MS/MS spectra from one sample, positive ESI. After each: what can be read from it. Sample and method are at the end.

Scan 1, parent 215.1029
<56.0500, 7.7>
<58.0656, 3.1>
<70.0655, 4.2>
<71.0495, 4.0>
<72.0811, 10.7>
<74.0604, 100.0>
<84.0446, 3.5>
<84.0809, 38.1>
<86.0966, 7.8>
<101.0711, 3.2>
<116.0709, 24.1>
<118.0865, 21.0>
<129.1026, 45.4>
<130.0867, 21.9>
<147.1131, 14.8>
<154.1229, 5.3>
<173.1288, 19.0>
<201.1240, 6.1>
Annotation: Ion C9H15N2O4+, likely [M+H]+ of C9H14N2O4; structure open. Likely class: Carboxylic acids and derivatives. tR 0.3 min.
Annotated peaks: 56.0500: C3H6N+ | 70.0655: C4H8N+ | 71.0495: C4H7O+ | 72.0811: C4H10N+ | 74.0604: C3H8NO+ | 84.0809: C5H10N+ | 86.0966: C5H12N+ | 116.0709: C5H10NO2+ (loss of C4H5NO2) | 118.0865: C5H12NO2+ (loss of C4H3NO2) | 129.1026: C6H13N2O+ (loss of C3H2O3) | 130.0867: C6H12NO2+ (loss of C3H3NO2)

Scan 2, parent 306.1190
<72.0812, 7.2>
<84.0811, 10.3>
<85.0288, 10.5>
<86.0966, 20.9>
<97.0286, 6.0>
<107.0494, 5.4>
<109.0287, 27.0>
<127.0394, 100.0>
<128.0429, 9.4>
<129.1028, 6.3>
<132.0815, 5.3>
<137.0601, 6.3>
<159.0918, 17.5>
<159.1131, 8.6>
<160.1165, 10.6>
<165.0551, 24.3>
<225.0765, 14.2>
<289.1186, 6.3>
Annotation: Tentative composition C12H20NO8+. tR 0.7 min.
Annotated peaks: 85.0288: C4H5O2+ | 97.0286: C5H5O2+ | 107.0494: C7H7O+ | 109.0287: C6H5O2+ | 127.0394: C6H7O3+ | 137.0601: C8H9O2+ | 165.0551: C9H9O3+ | 225.0765: C11H13O5+ (loss of CH7NO3)

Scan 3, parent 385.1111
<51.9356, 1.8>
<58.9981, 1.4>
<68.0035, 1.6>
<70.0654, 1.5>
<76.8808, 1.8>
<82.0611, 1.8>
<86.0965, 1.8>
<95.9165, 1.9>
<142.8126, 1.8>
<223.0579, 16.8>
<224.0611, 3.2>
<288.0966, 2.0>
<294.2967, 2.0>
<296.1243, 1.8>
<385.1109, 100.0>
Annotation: Neutral losses: C6H10O5 to 223.0579. By mass alone: 86.0965 C5H12N+, 70.0654 C4H8N+. tR 0.9 min.

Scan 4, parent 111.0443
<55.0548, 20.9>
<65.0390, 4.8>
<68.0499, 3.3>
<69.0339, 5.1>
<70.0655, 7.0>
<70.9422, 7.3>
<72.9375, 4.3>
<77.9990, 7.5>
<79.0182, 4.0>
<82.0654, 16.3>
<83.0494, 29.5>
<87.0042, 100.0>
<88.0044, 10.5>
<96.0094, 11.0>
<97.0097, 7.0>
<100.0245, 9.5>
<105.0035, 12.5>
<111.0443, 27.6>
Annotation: Composition C6H7O2+; not identified further. May be an in-source fragment. tR 0.7 min.

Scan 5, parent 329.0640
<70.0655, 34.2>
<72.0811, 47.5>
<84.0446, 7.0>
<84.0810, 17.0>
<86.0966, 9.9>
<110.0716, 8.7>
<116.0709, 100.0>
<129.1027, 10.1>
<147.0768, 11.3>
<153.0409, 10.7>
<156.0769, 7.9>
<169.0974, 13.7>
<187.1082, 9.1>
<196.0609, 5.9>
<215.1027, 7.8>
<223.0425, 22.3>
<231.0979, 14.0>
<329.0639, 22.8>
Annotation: By mass alone: 169.0974 C8H13N2O2+, 156.0769 C6H10N3O2+, 147.0768 C5H11N2O3+, 129.1027 C6H13N2O+, 116.0709 C5H10NO2+, 110.0716 C5H8N3+, 86.0966 C5H12N+, 84.0810 C5H10N+, 84.0446 C4H6NO+, 72.0811 C4H10N+, 70.0655 C4H8N+. Often a marker: 84.0810 (lysine or pipecolate immonium), 70.0655 (proline immonium); isomers are possible. tR 0.4 min.

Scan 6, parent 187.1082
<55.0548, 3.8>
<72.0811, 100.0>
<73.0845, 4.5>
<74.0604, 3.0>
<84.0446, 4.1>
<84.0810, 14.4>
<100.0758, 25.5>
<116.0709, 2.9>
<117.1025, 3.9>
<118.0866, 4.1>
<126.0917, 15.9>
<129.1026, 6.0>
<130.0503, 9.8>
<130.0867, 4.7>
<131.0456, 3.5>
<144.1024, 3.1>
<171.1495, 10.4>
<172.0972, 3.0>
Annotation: Tentative composition C8H15N2O3+. Likely class: Carboxylic acids and derivatives. May be an in-source fragment. tR 0.3 min.
Annotated peaks: 72.0811: C4H10N+ | 84.0446: C4H6NO+ | 84.0810: C5H10N+ | 100.0758: C5H10NO+ (loss of C3H5NO2) | 118.0866: C5H12NO2+ (loss of C3H3NO) | 126.0917: C7H12NO+ (loss of CH3NO2) | 129.1026: C6H13N2O+ (loss of C2H2O2) | 130.0503: C5H8NO3+ (loss of C3H7N) | 130.0867: C6H12NO2+ (loss of C2H3NO)

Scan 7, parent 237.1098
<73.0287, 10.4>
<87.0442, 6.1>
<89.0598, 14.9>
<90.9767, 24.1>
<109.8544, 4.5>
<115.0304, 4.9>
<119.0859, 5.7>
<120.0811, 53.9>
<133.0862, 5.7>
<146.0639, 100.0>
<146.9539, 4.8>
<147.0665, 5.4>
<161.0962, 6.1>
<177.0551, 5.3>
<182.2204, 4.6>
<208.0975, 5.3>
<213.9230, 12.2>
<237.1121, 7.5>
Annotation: By mass alone: 133.0862 C6H13O3+, 120.0811 C8H10N+, 89.0598 C4H9O2+, 87.0442 C4H7O2+, 73.0287 C3H5O2+. Often a marker: 120.0811 (phenylalanine immonium); isomers are possible. tR 1.4 min.

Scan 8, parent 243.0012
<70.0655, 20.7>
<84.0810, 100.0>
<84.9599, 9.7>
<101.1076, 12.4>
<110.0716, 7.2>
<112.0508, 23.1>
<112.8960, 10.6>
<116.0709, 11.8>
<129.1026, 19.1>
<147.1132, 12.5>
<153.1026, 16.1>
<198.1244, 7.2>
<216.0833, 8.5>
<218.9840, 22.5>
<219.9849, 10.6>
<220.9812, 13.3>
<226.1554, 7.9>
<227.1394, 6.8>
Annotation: Unknown. tR 0.2 min.

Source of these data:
Organism or sample type: Homo sapiens
Instrument: Q Exactive
Preparation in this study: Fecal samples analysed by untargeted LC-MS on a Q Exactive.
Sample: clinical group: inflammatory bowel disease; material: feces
Project: IBD Stool Samples Metabolomics
